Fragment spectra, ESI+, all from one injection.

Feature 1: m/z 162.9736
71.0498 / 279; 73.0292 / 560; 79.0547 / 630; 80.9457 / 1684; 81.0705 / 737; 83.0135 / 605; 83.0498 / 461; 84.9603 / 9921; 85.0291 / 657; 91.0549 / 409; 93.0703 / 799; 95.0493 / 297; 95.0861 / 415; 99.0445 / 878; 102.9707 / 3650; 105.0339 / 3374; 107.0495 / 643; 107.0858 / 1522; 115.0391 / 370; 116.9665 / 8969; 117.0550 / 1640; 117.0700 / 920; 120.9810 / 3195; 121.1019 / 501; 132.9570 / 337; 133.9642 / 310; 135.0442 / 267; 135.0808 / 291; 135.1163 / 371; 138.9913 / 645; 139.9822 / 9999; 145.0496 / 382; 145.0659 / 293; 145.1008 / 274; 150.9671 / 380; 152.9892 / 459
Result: Probably not a sample metabolite as such: calcium adduct ion, CaC3H7O3S+. It comes off at 2.1 min.

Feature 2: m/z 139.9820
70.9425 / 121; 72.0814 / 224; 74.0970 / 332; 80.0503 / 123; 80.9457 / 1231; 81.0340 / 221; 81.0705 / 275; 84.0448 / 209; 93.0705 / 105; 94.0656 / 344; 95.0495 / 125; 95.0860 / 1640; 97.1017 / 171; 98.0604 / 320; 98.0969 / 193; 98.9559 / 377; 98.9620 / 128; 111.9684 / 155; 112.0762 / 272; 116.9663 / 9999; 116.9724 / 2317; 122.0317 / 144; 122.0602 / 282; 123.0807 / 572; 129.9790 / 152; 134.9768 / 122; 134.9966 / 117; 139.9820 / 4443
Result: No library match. Formula: undetermined. It comes off at 2.1 min.

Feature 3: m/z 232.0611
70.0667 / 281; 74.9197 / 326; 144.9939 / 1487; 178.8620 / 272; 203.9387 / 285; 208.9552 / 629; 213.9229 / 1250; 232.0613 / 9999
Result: The ion is C7H15NNaO4S+. A better scan would help confirm this. It comes off at 2.1 min.

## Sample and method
Acquired on: Q Exactive
Run type: blank
Data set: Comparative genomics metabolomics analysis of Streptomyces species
